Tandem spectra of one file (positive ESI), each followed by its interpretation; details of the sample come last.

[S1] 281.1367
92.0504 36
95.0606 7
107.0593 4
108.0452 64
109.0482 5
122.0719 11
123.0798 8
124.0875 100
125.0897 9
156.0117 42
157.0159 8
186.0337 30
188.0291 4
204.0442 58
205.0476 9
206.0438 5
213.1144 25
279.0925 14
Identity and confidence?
Low-mass fragments fit 95.0606 C5H7N2+, 92.0504 C6H6N+. Elutes at 2.5 min.

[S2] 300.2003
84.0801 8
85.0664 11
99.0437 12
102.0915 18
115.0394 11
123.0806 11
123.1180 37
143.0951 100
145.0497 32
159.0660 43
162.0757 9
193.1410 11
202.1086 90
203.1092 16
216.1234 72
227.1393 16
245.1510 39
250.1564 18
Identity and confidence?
Ion formula probably C12H30NO7+. The call may need more than this one scan. (p = 0.67). Elutes at 2.5 min.
Peak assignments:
- 216.1234 C10H18NO4+ (loss of C2H12O3)
- 202.1086 C9H16NO4+ (loss of C3H14O3)
- 162.0757 C6H12NO4+
- 159.0660 C7H11O4+
- 145.0497 C6H9O4+
- 123.1180 C9H15+
- 123.0806 C8H11O+
- 115.0394 C5H7O3+
- 99.0437 C5H7O2+

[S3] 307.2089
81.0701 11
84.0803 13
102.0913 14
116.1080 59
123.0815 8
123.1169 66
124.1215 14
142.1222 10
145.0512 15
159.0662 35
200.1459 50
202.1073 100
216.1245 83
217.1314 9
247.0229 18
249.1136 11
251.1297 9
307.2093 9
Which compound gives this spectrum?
Low-mass fragments fit 123.1169 C9H15+, 123.0815 C8H11O+, 84.0803 C5H10N+, 81.0701 C6H9+. Elutes at 2.8 min.

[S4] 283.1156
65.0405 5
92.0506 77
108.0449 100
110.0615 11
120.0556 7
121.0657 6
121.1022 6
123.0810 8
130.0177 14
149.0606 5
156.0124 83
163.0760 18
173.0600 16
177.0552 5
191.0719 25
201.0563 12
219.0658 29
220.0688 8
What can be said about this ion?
Low-mass fragments fit 121.1022 C9H13+, 92.0506 C6H6N+. Elutes at 2.8 min.

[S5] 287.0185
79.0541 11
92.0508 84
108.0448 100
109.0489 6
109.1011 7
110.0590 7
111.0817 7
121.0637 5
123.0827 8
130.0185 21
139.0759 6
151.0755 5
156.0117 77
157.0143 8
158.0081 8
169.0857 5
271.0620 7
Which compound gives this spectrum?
Low-mass fragments fit 79.0541 C6H7+. Elutes at 2.8 min.

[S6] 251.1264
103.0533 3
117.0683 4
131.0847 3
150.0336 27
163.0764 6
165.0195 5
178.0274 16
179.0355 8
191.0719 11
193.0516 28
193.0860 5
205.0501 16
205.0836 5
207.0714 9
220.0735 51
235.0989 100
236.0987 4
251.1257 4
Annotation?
Ranked ion formulas (unconfirmed): C14H19O4+ (score 0.23, explains 64%). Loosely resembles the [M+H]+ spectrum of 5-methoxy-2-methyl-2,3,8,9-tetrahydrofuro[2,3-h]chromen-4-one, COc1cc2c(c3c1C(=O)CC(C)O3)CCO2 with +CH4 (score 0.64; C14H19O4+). Elutes at 2.8 min.

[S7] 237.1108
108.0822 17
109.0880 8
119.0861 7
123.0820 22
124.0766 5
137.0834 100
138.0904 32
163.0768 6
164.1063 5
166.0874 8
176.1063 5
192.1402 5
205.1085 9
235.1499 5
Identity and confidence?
Ion formula probably C13H17O4+. This scan alone may not settle the call. Much of the strong signal is not assigned to this ion. Elutes at 2.9 min.

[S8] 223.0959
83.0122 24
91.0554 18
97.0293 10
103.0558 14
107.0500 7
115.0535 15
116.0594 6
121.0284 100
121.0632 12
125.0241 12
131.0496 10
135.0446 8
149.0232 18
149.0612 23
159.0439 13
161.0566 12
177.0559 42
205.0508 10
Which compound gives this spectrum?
Ion C12H15O4+, likely [M+H]+ of C12H14O4; structure open. (p = 0.82). Elutes at 2.9 min.
Peak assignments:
- 177.0559 C10H9O3+ (loss of C2H6O)
- 159.0439 C10H7O2+ (loss of C2H8O2)
- 149.0612 C9H9O2+ (loss of C3H6O2)
- 149.0232 C8H5O3+ (loss of C4H10O)
- 135.0446 C8H7O2+ (loss of C4H8O2)
- 131.0496 C9H7O+ (loss of C3H8O3)
- 125.0241 C6H5O3+ (loss of C6H10O)
- 121.0284 C7H5O2+
- 115.0535 C9H7+
- 107.0500 C7H7O+
- 103.0558 C8H7+
- 97.0293 C5H5O2+
- 91.0554 C7H7+
- 83.0122 C4H3O2+

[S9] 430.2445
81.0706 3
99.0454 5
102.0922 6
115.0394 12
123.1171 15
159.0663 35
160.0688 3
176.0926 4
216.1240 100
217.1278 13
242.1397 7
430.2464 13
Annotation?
[M+H]+ of C21H35NO8, probably COC(=O)CCC(=O)OCCN1C(C)(C)CC(OC(=O)CCC(=O)OC)CC1(C)C. Likely class: Carboxylic acids and derivatives. (p = 0.78). Elutes at 2.9 min.
Structure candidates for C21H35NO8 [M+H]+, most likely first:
- COC(=O)CCC(=O)OCCN1C(C)(C)CC(OC(=O)CCC(=O)OC)CC1(C)C, p=0.78
- something else, p=0.22
Peak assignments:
- 430.2464 C21H36NO8+ precursor
- 242.1397 C12H20NO4+
- 216.1240 C10H18NO4+
- 159.0663 C7H11O4+ (piece *CCOC(=O)CCC(=O)OC)
- 123.1171 C9H15+
- 115.0394 C5H7O3+ (piece *C(=O)CCC(=O)OC)
- 102.0922 C5H12NO+
- 99.0454 C5H7O2+

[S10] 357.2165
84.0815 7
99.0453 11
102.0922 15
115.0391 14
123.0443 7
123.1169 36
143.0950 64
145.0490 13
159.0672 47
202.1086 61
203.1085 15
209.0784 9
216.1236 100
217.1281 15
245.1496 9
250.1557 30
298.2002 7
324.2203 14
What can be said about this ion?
Likely magnesium adduct ion: MgC17H34N2O2Cl+. (p = 0.51). Elutes at 2.9 min.

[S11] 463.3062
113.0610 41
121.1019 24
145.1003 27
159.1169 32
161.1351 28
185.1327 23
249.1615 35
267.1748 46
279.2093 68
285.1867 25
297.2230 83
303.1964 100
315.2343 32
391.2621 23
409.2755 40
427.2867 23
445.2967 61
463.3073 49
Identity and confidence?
Ion C27H43O6+, likely [M+H]+ of C27H42O6; structure open. Likely class: Steroids and steroid derivatives. (p = 0.81). Elutes at 3.1 min.
Peak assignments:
- 463.3073 C27H43O6+ precursor
- 445.2967 C27H41O5+ (loss of H2O)
- 427.2867 C27H39O4+ (loss of 2 H2O)
- 409.2755 C27H37O3+ (loss of 3 H2O)
- 391.2621 C27H35O2+ (loss of H8O4)
- 315.2343 C21H31O2+
- 303.1964 C19H27O3+
- 297.2230 C21H29O+
- 285.1867 C19H25O2+
- 185.1327 C14H17+
- 159.1169 C12H15+
- 121.1019 C9H13+
- 113.0610 C6H9O2+

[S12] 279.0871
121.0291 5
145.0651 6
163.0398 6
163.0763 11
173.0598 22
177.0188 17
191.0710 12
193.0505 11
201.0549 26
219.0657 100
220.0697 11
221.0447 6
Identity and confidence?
[M+H]+ of C14H14O6; a weak lead is Citreoisocoumarin, CC(=O)CC(O)Cc1cc2cc(O)cc(O)c2c(=O)o1 or something close to it. Likely class: Isocoumarins and derivatives. (p = 0.52). Elutes at 3.1 min.
Structure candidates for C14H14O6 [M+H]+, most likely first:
- Citreoisocoumarin, CC(=O)CC(O)Cc1cc2cc(O)cc(O)c2c(=O)o1, p=0.35
- something else, p=0.65
Peak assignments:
- 221.0447 C11H9O5+ (loss of C3H6O)
- 219.0657 C12H11O4+ (loss of C2H4O2)
- 201.0549 C12H9O3+ (loss of C2H6O3)
- 193.0505 C10H9O4+ (loss of C4H6O2)
- 191.0710 C11H11O3+ (loss of C3H4O3)
- 177.0188 C9H5O4+
- 173.0598 C11H9O2+
- 163.0763 C10H11O2+
- 163.0398 C9H7O3+
- 145.0651 C10H9O+
- 121.0291 C7H5O2+

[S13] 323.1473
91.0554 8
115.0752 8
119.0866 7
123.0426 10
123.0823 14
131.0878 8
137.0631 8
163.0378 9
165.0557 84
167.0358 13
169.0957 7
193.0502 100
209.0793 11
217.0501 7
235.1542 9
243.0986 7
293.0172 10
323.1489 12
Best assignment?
Ion C17H23O6+, likely [M+H]+ of C17H22O6; structure open. This scan alone may not settle the call. (p = 0.72). Elutes at 3.5 min.
Peak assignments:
- 323.1489 C17H23O6+ precursor
- 193.0502 C10H9O4+
- 167.0358 C8H7O4+
- 165.0557 C9H9O3+
- 119.0866 C9H11+
- 115.0752 C6H11O2+
- 91.0554 C7H7+

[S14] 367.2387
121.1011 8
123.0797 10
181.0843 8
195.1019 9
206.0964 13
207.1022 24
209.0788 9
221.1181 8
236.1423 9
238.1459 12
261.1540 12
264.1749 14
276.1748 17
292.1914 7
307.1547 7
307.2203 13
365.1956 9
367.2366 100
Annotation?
The ion is C23H31N2O2+. Elutes at 3.5 min.

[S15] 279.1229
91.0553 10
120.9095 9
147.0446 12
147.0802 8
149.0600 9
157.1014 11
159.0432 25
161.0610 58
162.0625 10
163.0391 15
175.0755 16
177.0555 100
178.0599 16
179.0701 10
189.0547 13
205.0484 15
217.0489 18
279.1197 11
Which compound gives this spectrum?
Ion C15H19O5+, likely [M+H]+ of C15H18O5; structure open. (p = 0.82). Elutes at 3.5 min.
Peak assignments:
- 217.0489 C12H9O4+ (loss of C3H10O)
- 189.0547 C11H9O3+ (loss of C4H10O2)
- 179.0701 C10H11O3+
- 177.0555 C10H9O3+
- 175.0755 C11H11O2+
- 163.0391 C9H7O3+
- 161.0610 C10H9O2+
- 157.1014 C12H13+
- 149.0600 C9H9O2+
- 147.0802 C10H11O+
- 147.0446 C9H7O2+
- 91.0553 C7H7+

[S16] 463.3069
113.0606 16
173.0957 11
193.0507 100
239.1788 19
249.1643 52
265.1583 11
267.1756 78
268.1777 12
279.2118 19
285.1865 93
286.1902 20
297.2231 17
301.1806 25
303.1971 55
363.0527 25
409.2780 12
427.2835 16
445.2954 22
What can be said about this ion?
Ion C27H43O6+, likely [M+H]+ of C27H42O6; structure open. Likely class: Steroids and steroid derivatives. (p = 0.84). Elutes at 3.6 min.
Peak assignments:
- 445.2954 C27H41O5+ (loss of H2O)
- 427.2835 C27H39O4+ (loss of 2 H2O)
- 409.2780 C27H37O3+ (loss of 3 H2O)
- 303.1971 C19H27O3+
- 301.1806 C19H25O3+
- 297.2231 C21H29O+
- 285.1865 C19H25O2+
- 249.1643 C19H21+
- 239.1788 C18H23+
- 193.0507 C10H9O4+
- 173.0957 C12H13O+
- 113.0606 C6H9O2+

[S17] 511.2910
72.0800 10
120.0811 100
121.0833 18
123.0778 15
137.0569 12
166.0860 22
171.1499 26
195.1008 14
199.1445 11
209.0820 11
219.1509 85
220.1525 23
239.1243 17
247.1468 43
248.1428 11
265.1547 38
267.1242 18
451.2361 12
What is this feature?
[M+H]+ of C28H38N4O5; a weak lead is Bilaid A, CC(C)C(NC(=O)C(N)Cc1ccccc1)C(=O)NC(C(=O)NC(Cc1ccccc1)C(=O)O)C(C)C or something close to it. (p = 0.63). Elutes at 3.7 min.
Structure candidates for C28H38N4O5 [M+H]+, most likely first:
- Bilaid A, CC(C)C(NC(=O)C(N)Cc1ccccc1)C(=O)NC(C(=O)NC(Cc1ccccc1)C(=O)O)C(C)C, p=0.63
- something else, p=0.37
Peak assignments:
- 451.2361 C25H31N4O4+ (loss of C3H8O)
- 265.1547 C14H21N2O3+
- 248.1428 C18H18N+
- 247.1468 C14H19N2O2+
- 219.1509 C13H19N2O+
- 199.1445 C10H19N2O2+
- 171.1499 C9H19N2O+
- 166.0860 C9H12NO2+
- 123.0778 C3H11N2O3+
- 120.0811 C8H10N+
- 72.0800 C4H10N+

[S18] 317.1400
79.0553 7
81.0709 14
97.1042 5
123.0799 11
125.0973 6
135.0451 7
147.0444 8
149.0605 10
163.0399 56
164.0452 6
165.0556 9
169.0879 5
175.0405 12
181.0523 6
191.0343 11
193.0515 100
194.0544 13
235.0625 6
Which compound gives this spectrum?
Ion C18H21O5+, likely [M+H]+ of C18H20O5; structure open. (p = 0.79). Elutes at 3.8 min.
Peak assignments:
- 235.0625 C12H11O5+ (loss of C6H10)
- 193.0515 C10H9O4+
- 191.0343 C10H7O4+
- 175.0405 C10H7O3+
- 165.0556 C9H9O3+
- 163.0399 C9H7O3+
- 149.0605 C9H9O2+
- 147.0444 C9H7O2+
- 135.0451 C8H7O2+
- 125.0973 C8H13O+
- 123.0799 C8H11O+
- 81.0709 C6H9+
- 79.0553 C6H7+

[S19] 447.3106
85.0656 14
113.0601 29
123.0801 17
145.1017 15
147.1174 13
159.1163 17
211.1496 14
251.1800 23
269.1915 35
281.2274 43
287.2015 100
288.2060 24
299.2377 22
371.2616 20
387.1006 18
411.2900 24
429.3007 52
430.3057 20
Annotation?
Ion C27H43O5+, likely [M+H]+ of C27H42O5; structure open. Likely class: Steroids and steroid derivatives. (p = 0.78). Elutes at 4.0 min.
Peak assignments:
- 429.3007 C27H41O4+ (loss of H2O)
- 411.2900 C27H39O3+ (loss of 2 H2O)
- 371.2616 C24H35O3+ (loss of C3H8O2)
- 299.2377 C21H31O+
- 287.2015 C19H27O2+
- 281.2274 C21H29+
- 269.1915 C19H25O+
- 211.1496 C16H19+
- 159.1163 C12H15+
- 147.1174 C11H15+
- 145.1017 C11H13+
- 123.0801 C8H11O+
- 113.0601 C6H9O2+
- 85.0656 C5H9O+

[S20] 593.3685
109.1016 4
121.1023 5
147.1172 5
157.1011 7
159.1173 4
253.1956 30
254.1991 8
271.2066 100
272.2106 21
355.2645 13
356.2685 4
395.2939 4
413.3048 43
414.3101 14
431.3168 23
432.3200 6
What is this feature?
[M+H]+ of C33H52O9; a weak lead is CC1C2C(CC3C4CC=C5CC(O)CCC5(C)C4CCC32C)OC12CCC(C)(COC1OC(CO)C(O)C(O)C1O)O2 or something close to it. Likely class: Steroids and steroid derivatives. (p = 0.50). Elutes at 4.2 min.
Peak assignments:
- 431.3168 C27H43O4+
- 413.3048 C27H41O3+
- 395.2939 C27H39O2+
- 355.2645 C24H35O2+
- 271.2066 C19H27O+
- 253.1956 C19H25+
- 157.1011 C12H13+
- 147.1172 C11H15+
- 121.1023 C9H13+

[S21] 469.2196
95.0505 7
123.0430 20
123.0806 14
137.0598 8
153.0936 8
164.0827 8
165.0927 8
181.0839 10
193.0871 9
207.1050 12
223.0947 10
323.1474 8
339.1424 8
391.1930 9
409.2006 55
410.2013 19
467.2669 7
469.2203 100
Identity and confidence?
Ion formula probably C25H34NaO7+. (p = 0.66). Elutes at 4.3 min.
Structure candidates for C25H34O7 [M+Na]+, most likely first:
- Acetylstrophanthidin, CC(=O)OC1CCC2(C=O)C3CCC4(C)C(C5=CC(=O)OC5)CCC4(O)C3CCC2(O)C1, p=0.34
- something else, p=0.66
Peak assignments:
- 469.2203 C25H34NaO7+ precursor
- 409.2006 C23H30NaO5+ (loss of C2H4O2)
- 391.1930 C25H27O4+ (loss of H7NaO3)
- 323.1474 C15H24NaO6+
- 223.0947 C10H16NaO4+
- 193.0871 C11H13O3+
- 181.0839 C8H14NaO3+
- 165.0927 C10H13O2+
- 123.0806 C8H11O+
- 95.0505 C6H7O+

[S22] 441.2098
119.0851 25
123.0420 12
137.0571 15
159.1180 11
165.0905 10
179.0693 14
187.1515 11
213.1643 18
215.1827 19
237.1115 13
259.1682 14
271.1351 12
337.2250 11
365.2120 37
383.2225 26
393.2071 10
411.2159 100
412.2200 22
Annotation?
Losses from the precursor: CH4S to 393.2071. Low-mass fragments fit 159.1180 C12H15+. Elutes at 4.3 min.

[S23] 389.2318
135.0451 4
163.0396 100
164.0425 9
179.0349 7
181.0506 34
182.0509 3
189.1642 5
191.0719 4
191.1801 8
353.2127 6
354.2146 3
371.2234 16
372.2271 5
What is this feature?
[M+H]+ of C23H32O5; a weak lead is Mer-NF5003E, CC1CCC2C(C)(C)C(O)CCC2(C)C12Cc1c(O)cc(CO)c(C=O)c1O2 or something close to it. (p = 0.61). Elutes at 4.3 min.
Structure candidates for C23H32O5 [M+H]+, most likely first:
- Mer-NF5003E, CC1CCC2C(C)(C)C(O)CCC2(C)C12Cc1c(O)cc(CO)c(C=O)c1O2, p=0.35
- Myrothecisin D, CC1CCC2C(=CCC(O)C2(C)C)C1(C)Cc1c(O)cc(CO)c(C=O)c1O, p=0.19
- CC1CCC2C(C)(C)C(O)CCC2(C)C12Cc1c(cc(CO)c(C=O)c1O)O2, p=0.13
- something else, p=0.33
Peak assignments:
- 371.2234 C23H31O4+ (loss of H2O)
- 353.2127 C23H29O3+ (loss of 2 H2O)
- 191.1801 C14H23+
- 191.0719 C11H11O3+
- 189.1642 C14H21+
- 181.0506 C9H9O4+
- 179.0349 C9H7O4+
- 163.0396 C9H7O3+
- 135.0451 C8H7O2+

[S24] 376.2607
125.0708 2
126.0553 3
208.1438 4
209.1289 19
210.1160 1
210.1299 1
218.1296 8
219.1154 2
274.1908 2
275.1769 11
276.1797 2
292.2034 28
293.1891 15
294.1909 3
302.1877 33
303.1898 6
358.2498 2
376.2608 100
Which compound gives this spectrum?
[M+H]+ of C21H33N3O3, probably CC(C)(C)C(=O)Nc1cc(NC(=O)C(C)(C)C)cc(NC(=O)C(C)(C)C)c1. Likely class: Benzene and substituted derivatives. (p = 0.71). Elutes at 4.4 min.
Structure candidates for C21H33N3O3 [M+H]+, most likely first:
- CC(C)(C)C(=O)Nc1cc(NC(=O)C(C)(C)C)cc(NC(=O)C(C)(C)C)c1, p=0.71
- something else, p=0.29
Peak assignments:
- 376.2608 C21H34N3O3+ precursor
- 358.2498 C21H32N3O2+ (loss of H2O)
- 302.1877 C17H24N3O2+ (loss of C4H10O)
- 292.2034 C16H26N3O2+ (piece *Nc1cc(NC(=O)C(C)(C)C)cc(NC(=O)C(C)(C)C)c1)
- 275.1769 C16H23N2O2+ (piece *c1cc(NC(=O)C(C)(C)C)cc(NC(=O)C(C)(C)C)c1)
- 274.1908 C16H24N3O+
- 218.1296 C12H16N3O+
- 209.1289 C11H17N2O2+
- 208.1438 C11H18N3O+
- 126.0553 C6H8NO2+
- 125.0708 C6H9N2O+

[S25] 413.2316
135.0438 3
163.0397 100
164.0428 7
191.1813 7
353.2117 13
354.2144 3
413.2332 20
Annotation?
[M+H-H2O]+ of C25H34O6; a weak lead is Stachybotrysin B, CC(=O)OC1CCC2(C)C(CCC(C)C23Cc2c(O)cc(CO)c(C=O)c2O3)C1(C)C or something close to it. (p = 0.61). Elutes at 4.8 min.
Structure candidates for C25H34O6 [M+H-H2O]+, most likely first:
- Stachybotrysin B, CC(=O)OC1CCC2(C)C(CCC(C)C23Cc2c(O)cc(CO)c(C=O)c2O3)C1(C)C, p=0.06
- Myrothecisin C, CC(=O)OC1CC=C2C(CCC(C)C2(C)Cc2c(O)cc(CO)c(C=O)c2O)C1(C)C, p=0.05
- something else, p=0.89
Peak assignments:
- 413.2332 C25H33O5+ precursor
- 353.2117 C23H29O3+ (loss of C2H4O2)
- 191.1813 C14H23+
- 163.0397 C9H7O3+

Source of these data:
Sample origin: Eucasphaeria capensis
Instrument: impact HD
Preparation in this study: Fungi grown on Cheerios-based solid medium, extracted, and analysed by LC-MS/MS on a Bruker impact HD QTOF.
Material: fungal culture extract
Medium: Cheerios-based medium
Project: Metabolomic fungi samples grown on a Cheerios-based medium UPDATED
Keywords: Metabolomic, fungi, Microbes, Cheerios
